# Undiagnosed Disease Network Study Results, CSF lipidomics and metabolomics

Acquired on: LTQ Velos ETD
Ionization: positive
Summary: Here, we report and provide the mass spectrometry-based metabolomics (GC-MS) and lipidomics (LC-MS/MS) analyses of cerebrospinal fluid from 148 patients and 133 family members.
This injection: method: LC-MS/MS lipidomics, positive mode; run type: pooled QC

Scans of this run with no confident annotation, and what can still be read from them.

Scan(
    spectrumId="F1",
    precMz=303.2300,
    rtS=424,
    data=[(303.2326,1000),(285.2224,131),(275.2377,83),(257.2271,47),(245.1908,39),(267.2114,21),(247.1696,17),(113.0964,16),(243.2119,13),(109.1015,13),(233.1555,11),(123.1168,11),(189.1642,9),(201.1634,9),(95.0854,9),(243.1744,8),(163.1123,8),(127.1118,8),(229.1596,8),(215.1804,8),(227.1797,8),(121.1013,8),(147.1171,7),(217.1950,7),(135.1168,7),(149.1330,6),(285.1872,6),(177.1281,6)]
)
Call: Ion formula probably C20H31O2+. (p = 0.80).
Peak assignments: 95.0854 = C7H11+; 109.1015 = C8H13+; 113.0964 = C7H13O+; 121.1013 = C9H13+; 123.1168 = C9H15+; 127.1118 = C8H15O+; 135.1168 = C10H15+; 147.1171 = C11H15+; 149.1330 = C11H17+; 163.1123 = C11H15O+; 177.1281 = C12H17O+; 189.1642 = C14H21+; 215.1804 = C16H23+ (C4H8O2 lost); 217.1950 = C16H25+ (C4H6O2 lost); 227.1797 = C17H23+ (C3H8O2 lost); 229.1596 = C16H21O+ (C4H10O lost); 243.1744 = C17H23O+ (C3H8O lost); 243.2119 = C18H27+ (C2H4O2 lost); 245.1908 = C17H25O+ (C3H6O lost); 247.1696 = C16H23O2+ (C4H8 lost); 257.2271 = C19H29+ (CH2O2 lost); 267.2114 = C20H27+ (2 H2O lost); 275.2377 = C19H31O+ (CO lost); 285.2224 = C20H29O+ (H2O lost); 303.2326 = precursor

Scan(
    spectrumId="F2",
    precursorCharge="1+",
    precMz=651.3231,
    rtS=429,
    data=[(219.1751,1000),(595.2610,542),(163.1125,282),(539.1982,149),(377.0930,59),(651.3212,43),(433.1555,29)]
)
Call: Losses from the precursor: C4H8 to 595.2610. Candidate ion formulas, none certain: C30H51O15+, score 0.88. If right, neutral C30H50O15, [M+H]+. Assuming C30H51O15+: main product ions: 595.2610 C26H43O15+, 539.1982 C22H35O15+, 377.0930 C11H21O14+, 219.1751 C15H23O+, 163.1125 C11H15O+.

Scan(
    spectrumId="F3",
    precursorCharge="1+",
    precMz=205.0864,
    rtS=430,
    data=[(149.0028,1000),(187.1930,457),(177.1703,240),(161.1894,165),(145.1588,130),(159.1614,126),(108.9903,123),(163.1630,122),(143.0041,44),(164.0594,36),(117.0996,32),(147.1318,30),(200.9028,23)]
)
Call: Ion formula probably C12H13O3+. This scan alone may not settle the call. Much of the strong signal is not assigned to this ion.

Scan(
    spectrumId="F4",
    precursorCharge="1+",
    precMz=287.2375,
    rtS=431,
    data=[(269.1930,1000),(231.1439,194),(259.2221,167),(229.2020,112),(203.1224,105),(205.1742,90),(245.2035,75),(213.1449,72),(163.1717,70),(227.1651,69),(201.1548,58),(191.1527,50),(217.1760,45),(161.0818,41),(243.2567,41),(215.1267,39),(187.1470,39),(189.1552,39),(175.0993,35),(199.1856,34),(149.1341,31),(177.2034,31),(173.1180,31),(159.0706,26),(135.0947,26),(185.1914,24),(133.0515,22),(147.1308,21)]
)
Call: Ion formula probably C20H31O+. This scan alone may not settle the call. Much of the strong signal is not assigned to this ion.

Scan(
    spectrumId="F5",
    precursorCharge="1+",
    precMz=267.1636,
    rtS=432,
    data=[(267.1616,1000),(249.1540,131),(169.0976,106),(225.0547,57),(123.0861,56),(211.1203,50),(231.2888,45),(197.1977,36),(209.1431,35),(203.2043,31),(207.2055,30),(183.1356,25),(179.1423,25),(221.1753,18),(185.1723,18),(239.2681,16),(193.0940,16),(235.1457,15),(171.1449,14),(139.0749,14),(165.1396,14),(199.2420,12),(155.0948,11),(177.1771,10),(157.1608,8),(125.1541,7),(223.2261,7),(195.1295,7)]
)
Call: Losses from the precursor: H2O to 249.1540. Small ions: 165.1396 C10H17N2+.

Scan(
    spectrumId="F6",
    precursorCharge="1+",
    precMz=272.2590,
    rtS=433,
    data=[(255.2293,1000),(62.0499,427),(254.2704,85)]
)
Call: Ion formula C16H34NO2+; adduct and structure open.

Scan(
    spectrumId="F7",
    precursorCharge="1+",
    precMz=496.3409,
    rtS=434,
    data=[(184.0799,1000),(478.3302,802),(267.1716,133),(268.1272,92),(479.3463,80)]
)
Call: Ion formula probably C24H51NO7P+. This scan alone may not settle the call.

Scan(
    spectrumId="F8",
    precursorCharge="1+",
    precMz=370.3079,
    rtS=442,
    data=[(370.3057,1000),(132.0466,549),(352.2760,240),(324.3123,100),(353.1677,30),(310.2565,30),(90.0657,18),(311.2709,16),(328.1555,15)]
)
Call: Ion formula C20H40N3O3+; adduct and structure open. This scan alone may not settle the call.
